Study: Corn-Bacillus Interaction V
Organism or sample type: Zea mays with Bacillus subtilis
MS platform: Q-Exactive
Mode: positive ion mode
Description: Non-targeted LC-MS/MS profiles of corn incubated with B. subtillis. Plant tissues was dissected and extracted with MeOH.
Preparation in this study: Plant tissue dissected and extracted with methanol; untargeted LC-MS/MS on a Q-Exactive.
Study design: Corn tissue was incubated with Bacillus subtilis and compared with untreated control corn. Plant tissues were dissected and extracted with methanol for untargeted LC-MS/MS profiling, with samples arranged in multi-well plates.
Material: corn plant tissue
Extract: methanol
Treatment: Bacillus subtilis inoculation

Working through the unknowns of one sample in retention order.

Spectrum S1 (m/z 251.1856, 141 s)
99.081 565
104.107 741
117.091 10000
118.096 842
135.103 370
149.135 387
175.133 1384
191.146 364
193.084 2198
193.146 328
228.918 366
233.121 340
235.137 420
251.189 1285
Ion formula probably C12H27O5+. This scan alone may not settle the call. Confidence 0.78.
Ranked candidates for C12H26O5 [M+H]+: Tetrapropylene glycol, CC(O)COC(C)COC(C)COC(C)CO 0.11; 2,2'-(Oxydimethanediyl)bis(2-ethylpropane-1,3-diol), CCC(CO)(CO)COCC(CC)(CO)CO 0.04; 3,6,9,12,15-Pentaoxaheptadecane, CCOCCOCCOCCOCCOCC 0.04; other 0.81
Peak formulas, by exact mass: 175.133: C9H19O3+ (C3H8O2 lost); 117.091: C6H13O2+; 99.081: C6H11O+

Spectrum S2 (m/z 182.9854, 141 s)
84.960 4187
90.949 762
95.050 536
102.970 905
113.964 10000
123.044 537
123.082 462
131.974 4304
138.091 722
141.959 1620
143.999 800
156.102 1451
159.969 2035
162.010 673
Likely inorganic or metal-containing ion. Confidence 0.80.

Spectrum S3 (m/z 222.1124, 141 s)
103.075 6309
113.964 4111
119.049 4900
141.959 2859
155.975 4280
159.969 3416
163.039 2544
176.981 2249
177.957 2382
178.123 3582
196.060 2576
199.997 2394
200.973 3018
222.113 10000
Ion formula probably C12H16NO3+.

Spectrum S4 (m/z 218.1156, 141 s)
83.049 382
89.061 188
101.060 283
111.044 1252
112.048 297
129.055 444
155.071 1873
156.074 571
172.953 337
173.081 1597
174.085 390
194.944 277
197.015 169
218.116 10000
Ion C11H17NNaO2+, likely [M+Na]+ of C11H17NO2; structure open. Confidence 0.78.
Peak formulas, by exact mass: 218.116: C11H17NNaO2+ (precursor); 173.081: C9H12NNaO+•; 129.055: C7H8NNa+•; 111.044: C6H7O2+; 101.060: C5H9O2+; 83.049: C5H7O+

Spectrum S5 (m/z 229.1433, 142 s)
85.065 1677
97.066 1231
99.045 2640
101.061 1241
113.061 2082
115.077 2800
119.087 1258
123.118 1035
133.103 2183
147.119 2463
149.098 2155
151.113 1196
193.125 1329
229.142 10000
Ion formula C12H21O4+; adduct and structure open.

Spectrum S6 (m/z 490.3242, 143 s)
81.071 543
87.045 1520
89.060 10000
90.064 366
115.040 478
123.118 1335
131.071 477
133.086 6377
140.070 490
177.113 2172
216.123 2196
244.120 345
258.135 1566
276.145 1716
Ion formula probably C21H48NO11+. Confidence 0.61.
Peak formulas, by exact mass: 258.135: C12H20NO5+; 216.123: C10H18NO4+; 177.113: C8H17O4+; 133.086: C6H13O3+; 131.071: C6H11O3+; 115.040: C5H7O3+; 89.060: C4H9O2+; 87.045: C4H7O2+; 81.071: C6H9+

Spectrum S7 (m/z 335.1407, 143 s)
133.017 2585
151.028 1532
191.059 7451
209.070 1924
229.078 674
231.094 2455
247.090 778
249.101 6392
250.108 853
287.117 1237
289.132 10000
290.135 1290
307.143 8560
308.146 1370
Likely calcium adduct ion: CaC17H24N2ONa+. Confidence 0.54.

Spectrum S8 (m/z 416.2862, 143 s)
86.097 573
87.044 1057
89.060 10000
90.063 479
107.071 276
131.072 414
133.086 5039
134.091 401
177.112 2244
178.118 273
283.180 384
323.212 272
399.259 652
Ion C18H42NO9+, likely [M+NH4]+ of C18H38O9; structure open. Confidence 0.81.
Ranked candidates for C18H38O9 [M+NH4]+: 3,6,9,12,15,18,21,24-octaoxahexacosan-1-ol, CCOCCOCCOCCOCCOCCOCCOCCOCCO 0.41; other 0.59
Peak formulas, by exact mass: 399.259: C18H39O9+ (NH3 lost); 177.112: C8H17O4+; 133.086: C6H13O3+; 89.060: C4H9O2+; 87.044: C4H7O2+

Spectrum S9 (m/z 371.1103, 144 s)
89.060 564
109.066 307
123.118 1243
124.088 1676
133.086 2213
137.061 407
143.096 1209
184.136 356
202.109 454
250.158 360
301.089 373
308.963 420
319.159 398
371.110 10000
Ion formula C18H20NaO7+; adduct and structure open. This scan alone may not settle the call.

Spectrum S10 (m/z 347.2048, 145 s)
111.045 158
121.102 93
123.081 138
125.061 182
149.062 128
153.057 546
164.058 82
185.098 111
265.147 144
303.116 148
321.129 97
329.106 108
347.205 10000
Ion formula C15H32NaO7+; adduct and structure open. Another ion of the same compound would help confirm this.

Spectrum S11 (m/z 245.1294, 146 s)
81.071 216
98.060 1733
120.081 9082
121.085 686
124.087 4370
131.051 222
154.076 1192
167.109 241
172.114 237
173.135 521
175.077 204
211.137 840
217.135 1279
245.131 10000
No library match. Formula: undetermined. Neutral losses: CO to 217.135. Fragments with one fitting formula: 120.081 C8H10N+.

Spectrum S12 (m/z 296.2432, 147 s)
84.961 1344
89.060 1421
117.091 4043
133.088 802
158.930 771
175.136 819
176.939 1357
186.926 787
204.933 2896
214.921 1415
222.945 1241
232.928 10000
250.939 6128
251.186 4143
Likely inorganic or metal-containing ion. This scan alone may not settle the call. Confidence 0.77.

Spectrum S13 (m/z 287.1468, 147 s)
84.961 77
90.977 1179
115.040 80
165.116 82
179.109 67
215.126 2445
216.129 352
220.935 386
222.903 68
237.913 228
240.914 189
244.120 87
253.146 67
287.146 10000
Ion formula probably C12H24NaO6+. Confidence 0.63.
Ranked candidates for C12H24O6 [M+Na]+: 3-[2-[2-(2-propoxyethoxy)ethoxy]ethoxy]propanoic acid, CCCOCCOCCOCCOCCC(=O)O 0.24; CCCOCCOCCOCCOC(=O)C(C)O (in silico) 0.03; other 0.73
Peak formulas, by exact mass: 287.146: C12H24NaO6+ (precursor); 215.126: C9H20NaO4+ (C3H4O2 lost)

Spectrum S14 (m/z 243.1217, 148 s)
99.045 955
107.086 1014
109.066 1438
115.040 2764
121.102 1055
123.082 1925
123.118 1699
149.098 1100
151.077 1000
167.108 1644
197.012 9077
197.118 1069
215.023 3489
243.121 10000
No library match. Formula: undetermined. Fragments with one fitting formula: 109.066 C7H9O+, 107.086 C8H11+, 99.045 C5H7O2+.

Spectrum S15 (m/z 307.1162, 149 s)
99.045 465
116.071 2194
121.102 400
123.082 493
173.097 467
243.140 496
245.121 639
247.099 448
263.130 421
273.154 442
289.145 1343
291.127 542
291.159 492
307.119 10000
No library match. Formula: undetermined. Fragments with one fitting formula: 121.102 C9H13+, 116.071 C5H10NO2+, 99.045 C5H7O2+.
